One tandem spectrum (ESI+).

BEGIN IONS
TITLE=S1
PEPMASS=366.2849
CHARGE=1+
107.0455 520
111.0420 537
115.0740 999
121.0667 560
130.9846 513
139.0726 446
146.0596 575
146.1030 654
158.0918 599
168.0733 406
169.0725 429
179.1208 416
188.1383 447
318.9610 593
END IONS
Formula: undetermined. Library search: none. Eluted at 11.7 min.

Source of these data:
Source given for the study: Environmental
Acquired on: Agilent 6545 LC/Q-TOF
Medium: GAM medium
Treatment: Prednisone
Study: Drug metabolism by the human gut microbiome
